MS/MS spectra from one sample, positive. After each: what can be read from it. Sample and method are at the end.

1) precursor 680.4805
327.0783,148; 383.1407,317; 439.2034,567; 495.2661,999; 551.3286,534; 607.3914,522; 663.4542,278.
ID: Likely Tris(2,4-di-tert-butylphenyl)phosphate, CC(C)(C)c1ccc(OP(=O)(Oc2ccc(C(C)(C)C)cc2C(C)(C)C)Oc2ccc(C(C)(C)C)cc2C(C)(C)C)c(C(C)(C)C)c1 (C42H63O4P, [M+NH4]+). Class: Organic phosphoric acids and derivatives. RT 12.4 min.
Peak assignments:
327.0783 = C18H16O4P+
383.1407 = C22H24O4P+
439.2034 = C26H32O4P+
495.2661 = C30H40O4P+ loss of C12H27N
551.3286 = C34H48O4P+ loss of C8H19N
607.3914 = C38H56O4P+ loss of C4H11N
663.4542 = C42H64O4P+ loss of NH3
Ranked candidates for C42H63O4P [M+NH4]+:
Tris(2,4-di-tert-butylphenyl)phosphate, CC(C)(C)c1ccc(OP(=O)(Oc2ccc(C(C)(C)C)cc2C(C)(C)C)Oc2ccc(C(C)(C)C)cc2C(C)(C)C)c(C(C)(C)C)c1 (84%)
other (16%)

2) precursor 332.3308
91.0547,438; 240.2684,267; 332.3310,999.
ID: Tentatively Benzyl-dimethyl-tetradecylammonium, CCCCCCCCCCCCCC[N+](C)(C)Cc1ccccc1 or a related isomer (C23H42N, [M]+). Class: Benzene and substituted derivatives. RT 12.6 min.
Peak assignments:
91.0547 = C7H7+
240.2684 = C16H34N+ loss of C7H8
332.3310 = precursor
Ranked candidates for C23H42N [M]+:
Benzyl-dimethyl-tetradecylammonium, CCCCCCCCCCCCCC[N+](C)(C)Cc1ccccc1 (32%)
other (68%)

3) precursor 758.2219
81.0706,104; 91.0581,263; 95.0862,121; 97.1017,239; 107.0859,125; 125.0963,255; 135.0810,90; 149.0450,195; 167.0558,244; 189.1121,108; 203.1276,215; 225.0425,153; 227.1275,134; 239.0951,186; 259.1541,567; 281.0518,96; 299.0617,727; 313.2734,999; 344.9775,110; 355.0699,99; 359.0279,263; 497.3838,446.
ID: Reads as siloxane background ion. This scan alone may not settle the call. RT 12.5 min.

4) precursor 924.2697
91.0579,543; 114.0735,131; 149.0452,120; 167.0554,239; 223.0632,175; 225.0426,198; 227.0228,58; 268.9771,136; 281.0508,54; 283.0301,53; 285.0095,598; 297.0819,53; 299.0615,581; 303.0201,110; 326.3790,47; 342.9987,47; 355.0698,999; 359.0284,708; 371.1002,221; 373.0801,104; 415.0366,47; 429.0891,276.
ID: Reads as siloxane background ion. RT 12.6 min.

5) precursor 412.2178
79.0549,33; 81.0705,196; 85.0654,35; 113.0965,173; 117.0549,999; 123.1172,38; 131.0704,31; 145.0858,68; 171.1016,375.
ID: Likely formula C17H30O10 ([M+NH4]+, ion C17H34NO10+). RT 12.5 min.
Peak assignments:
81.0705 = C6H9+
113.0965 = C7H13O+
117.0549 = C5H9O3+
145.0858 = C7H13O3+
171.1016 = C9H15O3+

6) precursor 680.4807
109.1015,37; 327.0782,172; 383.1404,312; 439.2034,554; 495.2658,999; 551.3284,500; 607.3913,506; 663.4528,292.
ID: Likely Tris(2,4-di-tert-butylphenyl)phosphate, CC(C)(C)c1ccc(OP(=O)(Oc2ccc(C(C)(C)C)cc2C(C)(C)C)Oc2ccc(C(C)(C)C)cc2C(C)(C)C)c(C(C)(C)C)c1 (C42H63O4P, [M+NH4]+). Class: Organic phosphoric acids and derivatives. RT 12.5 min.
Peak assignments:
327.0782 = C18H16O4P+
383.1404 = C22H24O4P+
439.2034 = C26H32O4P+
495.2658 = C30H40O4P+ loss of C12H27N
551.3284 = C34H48O4P+ loss of C8H19N
607.3913 = C38H56O4P+ loss of C4H11N
663.4528 = C42H64O4P+ loss of NH3
Ranked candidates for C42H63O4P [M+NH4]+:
Tris(2,4-di-tert-butylphenyl)phosphate, CC(C)(C)c1ccc(OP(=O)(Oc2ccc(C(C)(C)C)cc2C(C)(C)C)Oc2ccc(C(C)(C)C)cc2C(C)(C)C)c(C(C)(C)C)c1 (83%)
other (17%)

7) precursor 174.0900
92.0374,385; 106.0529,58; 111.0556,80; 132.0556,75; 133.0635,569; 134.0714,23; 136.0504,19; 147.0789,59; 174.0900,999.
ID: Precursor loses HCN to 147.0789. By mass alone: 132.0556 C7H6N3+. RT 12.6 min.

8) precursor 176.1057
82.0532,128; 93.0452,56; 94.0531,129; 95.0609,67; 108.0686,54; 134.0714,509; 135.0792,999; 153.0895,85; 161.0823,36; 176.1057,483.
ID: By mass alone: 134.0714 C7H8N3+. RT 12.5 min.

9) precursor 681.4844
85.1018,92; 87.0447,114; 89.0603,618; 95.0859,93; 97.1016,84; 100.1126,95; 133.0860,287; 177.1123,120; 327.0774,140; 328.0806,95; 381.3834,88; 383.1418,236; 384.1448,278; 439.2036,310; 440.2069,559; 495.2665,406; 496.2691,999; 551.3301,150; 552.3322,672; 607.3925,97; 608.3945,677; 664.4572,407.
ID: Ion formula probably C42H67NO4P+. What was isolated is the M+1 isotope of that ion. RT 12.5 min.

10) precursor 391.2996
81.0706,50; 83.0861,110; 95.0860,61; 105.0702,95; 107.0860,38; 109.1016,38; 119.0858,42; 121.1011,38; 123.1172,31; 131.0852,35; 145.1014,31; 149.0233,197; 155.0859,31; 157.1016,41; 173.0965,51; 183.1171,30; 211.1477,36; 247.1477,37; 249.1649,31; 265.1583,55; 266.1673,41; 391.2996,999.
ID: By mass alone: 157.1016 C12H13+, 155.0859 C12H11+, 145.1014 C11H13+, 131.0852 C10H11+, 123.1172 C9H15+, 119.0858 C9H11+, 109.1016 C8H13+, 107.0860 C8H11+, 105.0702 C8H9+, 95.0860 C7H11+. RT 12.6 min.

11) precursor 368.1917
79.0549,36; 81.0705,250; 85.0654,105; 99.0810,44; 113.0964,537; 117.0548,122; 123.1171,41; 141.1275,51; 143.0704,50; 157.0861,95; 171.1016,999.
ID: Likely formula C15H26O9 ([M+NH4]+, ion C15H30NO9+). RT 12.5 min.
Peak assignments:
81.0705 = C6H9+
85.0654 = C5H9O+
99.0810 = C6H11O+
113.0964 = C7H13O+
117.0548 = C5H9O3+
123.1171 = C9H15+
141.1275 = C9H17O+
143.0704 = C7H11O3+
157.0861 = C8H13O3+
171.1016 = C9H15O3+ loss of C6H15NO6
Ranked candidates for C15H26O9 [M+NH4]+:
2,2-bis(ethoxycarbonyloxymethyl)butyl ethyl carbonate, CCOC(=O)OCC(CC)(COC(=O)OCC)COC(=O)OCC (14%)
other (86%)

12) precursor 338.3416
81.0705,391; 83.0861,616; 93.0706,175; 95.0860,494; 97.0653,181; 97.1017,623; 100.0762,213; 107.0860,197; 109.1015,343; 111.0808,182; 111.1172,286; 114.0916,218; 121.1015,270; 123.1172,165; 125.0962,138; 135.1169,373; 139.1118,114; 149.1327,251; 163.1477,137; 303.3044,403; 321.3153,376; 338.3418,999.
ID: Likely formula C22H43NO ([M+H]+, ion C22H44NO+). Class: Fatty Acyls. RT 12.4 min.
Peak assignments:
81.0705 = C6H9+
83.0861 = C6H11+
93.0706 = C7H9+
95.0860 = C7H11+
97.0653 = C6H9O+
97.1017 = C7H13+
100.0762 = C5H10NO+
107.0860 = C8H11+
109.1015 = C8H13+
111.0808 = C7H11O+
111.1172 = C8H15+
114.0916 = C6H12NO+
123.1172 = C9H15+
125.0962 = C8H13O+
135.1169 = C10H15+
139.1118 = C9H15O+ loss of C13H29N
149.1327 = C11H17+ loss of C11H27NO
163.1477 = C12H19+ loss of C10H25NO
303.3044 = C22H39+ loss of H2O + NH3
321.3153 = C22H41O+ loss of NH3
338.3418 = precursor

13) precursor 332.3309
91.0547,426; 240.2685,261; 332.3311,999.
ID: Tentatively Benzyl-dimethyl-tetradecylammonium, CCCCCCCCCCCCCC[N+](C)(C)Cc1ccccc1 or a related isomer (C23H42N, [M]+). Class: Benzene and substituted derivatives. RT 12.7 min.
Peak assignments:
91.0547 = C7H7+
240.2685 = C16H34N+ loss of C7H8
332.3311 = precursor
Ranked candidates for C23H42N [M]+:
Benzyl-dimethyl-tetradecylammonium, CCCCCCCCCCCCCC[N+](C)(C)Cc1ccccc1 (46%)
other (54%)

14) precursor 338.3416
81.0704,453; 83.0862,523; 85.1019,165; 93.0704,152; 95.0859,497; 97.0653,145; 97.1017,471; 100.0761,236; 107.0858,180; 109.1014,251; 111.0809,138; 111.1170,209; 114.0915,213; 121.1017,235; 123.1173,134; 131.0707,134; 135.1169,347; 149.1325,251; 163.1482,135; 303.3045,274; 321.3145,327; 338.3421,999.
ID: Likely formula C22H43NO ([M+H]+, ion C22H44NO+). Class: Fatty Acyls. RT 12.7 min.
Peak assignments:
81.0704 = C6H9+
83.0862 = C6H11+
85.1019 = C6H13+
93.0704 = C7H9+
95.0859 = C7H11+
97.0653 = C6H9O+
97.1017 = C7H13+
100.0761 = C5H10NO+
107.0858 = C8H11+
109.1014 = C8H13+
111.0809 = C7H11O+
111.1170 = C8H15+
114.0915 = C6H12NO+
123.1173 = C9H15+
135.1169 = C10H15+
149.1325 = C11H17+ loss of C11H27NO
163.1482 = C12H19+ loss of C10H25NO
303.3045 = C22H39+ loss of H2O + NH3
321.3145 = C22H41O+ loss of NH3
338.3421 = precursor

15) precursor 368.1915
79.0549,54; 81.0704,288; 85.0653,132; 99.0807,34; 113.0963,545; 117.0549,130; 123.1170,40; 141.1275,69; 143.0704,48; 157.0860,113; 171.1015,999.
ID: Likely formula C15H26O9 ([M+NH4]+, ion C15H30NO9+). RT 12.6 min.
Peak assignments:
79.0549 = C6H7+
81.0704 = C6H9+
85.0653 = C5H9O+
113.0963 = C7H13O+
117.0549 = C5H9O3+
141.1275 = C9H17O+
143.0704 = C7H11O3+
157.0860 = C8H13O3+
171.1015 = C9H15O3+ loss of C6H15NO6
Ranked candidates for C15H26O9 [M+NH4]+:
2,2-bis(ethoxycarbonyloxymethyl)butyl ethyl carbonate, CCOC(=O)OCC(CC)(COC(=O)OCC)COC(=O)OCC (14%)
other (86%)

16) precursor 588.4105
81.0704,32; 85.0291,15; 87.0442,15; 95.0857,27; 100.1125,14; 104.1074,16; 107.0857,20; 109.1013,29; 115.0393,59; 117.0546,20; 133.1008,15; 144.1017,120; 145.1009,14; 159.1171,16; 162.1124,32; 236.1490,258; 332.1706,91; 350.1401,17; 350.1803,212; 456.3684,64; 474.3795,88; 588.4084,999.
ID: Ion formula probably C31H58NO9+. RT 12.6 min.
Peak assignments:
81.0704 = C6H9+
85.0291 = C4H5O2+
87.0442 = C4H7O2+
95.0857 = C7H11+
100.1125 = C6H14N+
104.1074 = C5H14NO+
107.0857 = C8H11+
109.1013 = C8H13+
115.0393 = C5H7O3+
117.0546 = C5H9O3+
144.1017 = C7H14NO2+
145.1009 = C11H13+
159.1171 = C12H15+
162.1124 = C7H16NO3+
236.1490 = C10H22NO5+
332.1706 = C15H26NO7+
350.1803 = C15H28NO8+
456.3684 = C26H50NO5+ loss of C5H8O4
474.3795 = C26H52NO6+ loss of C5H6O3
588.4084 = precursor

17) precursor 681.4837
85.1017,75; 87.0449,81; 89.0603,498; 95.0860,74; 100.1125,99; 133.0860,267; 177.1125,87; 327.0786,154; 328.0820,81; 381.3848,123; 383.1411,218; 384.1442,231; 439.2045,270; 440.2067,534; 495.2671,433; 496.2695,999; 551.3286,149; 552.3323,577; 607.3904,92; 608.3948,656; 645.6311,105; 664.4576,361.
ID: Composition C42H67NO4P+; not identified further. What was isolated is the M+1 isotope of that ion. RT 12.4 min.

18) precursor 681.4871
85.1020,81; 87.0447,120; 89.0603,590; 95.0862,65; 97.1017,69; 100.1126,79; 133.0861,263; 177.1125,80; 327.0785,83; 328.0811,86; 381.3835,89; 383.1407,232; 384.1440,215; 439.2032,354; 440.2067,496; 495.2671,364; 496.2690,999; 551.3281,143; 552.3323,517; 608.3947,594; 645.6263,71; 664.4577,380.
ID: By mass alone: 97.1017 C7H13+. RT 12.5 min.

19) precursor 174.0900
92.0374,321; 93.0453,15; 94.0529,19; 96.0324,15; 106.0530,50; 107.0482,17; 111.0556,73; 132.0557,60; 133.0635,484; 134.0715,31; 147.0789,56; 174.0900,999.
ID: Precursor loses HCN to 147.0789. By mass alone: 134.0715 C7H8N3+, 132.0557 C7H6N3+. RT 12.5 min.

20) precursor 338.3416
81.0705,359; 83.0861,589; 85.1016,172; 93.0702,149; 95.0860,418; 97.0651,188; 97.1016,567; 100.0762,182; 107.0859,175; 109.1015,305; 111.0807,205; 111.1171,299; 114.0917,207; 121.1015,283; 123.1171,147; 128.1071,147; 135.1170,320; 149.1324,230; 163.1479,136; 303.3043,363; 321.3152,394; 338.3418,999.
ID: Likely formula C22H43NO ([M+H]+, ion C22H44NO+). Class: Fatty Acyls. RT 12.5 min.
Peak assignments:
81.0705 = C6H9+
83.0861 = C6H11+
85.1016 = C6H13+
93.0702 = C7H9+
95.0860 = C7H11+
97.0651 = C6H9O+
97.1016 = C7H13+
100.0762 = C5H10NO+
107.0859 = C8H11+
109.1015 = C8H13+
111.0807 = C7H11O+
111.1171 = C8H15+
114.0917 = C6H12NO+
123.1171 = C9H15+
128.1071 = C7H14NO+
135.1170 = C10H15+
149.1324 = C11H17+ loss of C11H27NO
163.1479 = C12H19+ loss of C10H25NO
303.3043 = C22H39+ loss of H2O + NH3
321.3152 = C22H41O+ loss of NH3
338.3418 = precursor

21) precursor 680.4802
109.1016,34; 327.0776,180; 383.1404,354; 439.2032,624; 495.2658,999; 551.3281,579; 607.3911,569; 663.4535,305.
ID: Likely Tris(2,4-di-tert-butylphenyl)phosphate, CC(C)(C)c1ccc(OP(=O)(Oc2ccc(C(C)(C)C)cc2C(C)(C)C)Oc2ccc(C(C)(C)C)cc2C(C)(C)C)c(C(C)(C)C)c1 (C42H63O4P, [M+NH4]+). Class: Organic phosphoric acids and derivatives. RT 12.6 min.
Peak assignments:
327.0776 = C18H16O4P+
383.1404 = C22H24O4P+
439.2032 = C26H32O4P+
495.2658 = C30H40O4P+ loss of C12H27N
551.3281 = C34H48O4P+ loss of C8H19N
607.3911 = C38H56O4P+ loss of C4H11N
663.4535 = C42H64O4P+ loss of NH3
Ranked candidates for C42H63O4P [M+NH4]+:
Tris(2,4-di-tert-butylphenyl)phosphate, CC(C)(C)c1ccc(OP(=O)(Oc2ccc(C(C)(C)C)cc2C(C)(C)C)Oc2ccc(C(C)(C)C)cc2C(C)(C)C)c(C(C)(C)C)c1 (83%)
other (17%)

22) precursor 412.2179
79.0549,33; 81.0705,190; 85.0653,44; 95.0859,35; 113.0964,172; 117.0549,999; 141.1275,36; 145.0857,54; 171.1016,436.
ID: Likely formula C17H30O10 ([M+NH4]+, ion C17H34NO10+). RT 12.6 min.
Peak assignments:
81.0705 = C6H9+
85.0653 = C5H9O+
113.0964 = C7H13O+
117.0549 = C5H9O3+
145.0857 = C7H13O3+
171.1016 = C9H15O3+

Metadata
Source given for the study: environmental samples
MS platform: Q Exactive
Preparation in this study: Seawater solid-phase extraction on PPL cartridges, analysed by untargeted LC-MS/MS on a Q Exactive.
Extract: PPL solid-phase extraction
Material: coastal sea water DOM
Data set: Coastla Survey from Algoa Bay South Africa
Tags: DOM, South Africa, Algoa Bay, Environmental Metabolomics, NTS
